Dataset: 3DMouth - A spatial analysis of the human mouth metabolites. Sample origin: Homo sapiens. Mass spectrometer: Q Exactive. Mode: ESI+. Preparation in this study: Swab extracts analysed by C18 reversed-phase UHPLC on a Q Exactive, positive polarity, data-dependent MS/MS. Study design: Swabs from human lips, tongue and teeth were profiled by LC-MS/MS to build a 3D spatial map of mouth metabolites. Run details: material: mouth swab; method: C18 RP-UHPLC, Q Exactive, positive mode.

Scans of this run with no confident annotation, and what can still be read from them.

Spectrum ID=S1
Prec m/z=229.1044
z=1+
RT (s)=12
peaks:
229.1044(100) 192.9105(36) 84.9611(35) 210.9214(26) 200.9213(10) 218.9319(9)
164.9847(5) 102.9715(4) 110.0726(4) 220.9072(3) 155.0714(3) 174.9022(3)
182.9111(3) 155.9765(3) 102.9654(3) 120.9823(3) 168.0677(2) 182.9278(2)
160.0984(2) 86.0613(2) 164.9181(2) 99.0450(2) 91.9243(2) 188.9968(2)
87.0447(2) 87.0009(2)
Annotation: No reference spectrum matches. No formula scored well. Small ions: 87.0447 C4H7O2+.

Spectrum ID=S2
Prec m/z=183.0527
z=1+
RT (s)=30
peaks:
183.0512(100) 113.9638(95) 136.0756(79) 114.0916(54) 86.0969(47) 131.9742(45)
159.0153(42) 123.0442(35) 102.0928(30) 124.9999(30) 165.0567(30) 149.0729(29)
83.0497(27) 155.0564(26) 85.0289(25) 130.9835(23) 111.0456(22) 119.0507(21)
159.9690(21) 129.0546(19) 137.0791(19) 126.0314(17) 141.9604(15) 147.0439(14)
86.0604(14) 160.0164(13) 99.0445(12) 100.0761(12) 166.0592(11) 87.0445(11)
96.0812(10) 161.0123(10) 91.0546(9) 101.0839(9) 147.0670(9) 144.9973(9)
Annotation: Ion formula probably C6H7N4O3+. The call may need more than this one scan. Much of the strong signal is not assigned to this ion.

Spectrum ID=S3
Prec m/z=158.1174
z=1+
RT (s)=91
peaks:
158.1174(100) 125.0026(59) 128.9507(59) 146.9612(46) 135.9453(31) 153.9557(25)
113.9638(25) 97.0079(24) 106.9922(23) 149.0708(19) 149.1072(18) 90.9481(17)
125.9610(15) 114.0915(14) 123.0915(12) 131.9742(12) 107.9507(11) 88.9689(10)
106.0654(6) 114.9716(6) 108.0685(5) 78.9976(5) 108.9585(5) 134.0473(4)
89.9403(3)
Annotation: Ion formula probably C8H16NO2+. The call may need more than this one scan. Much of the strong signal is not assigned to this ion.
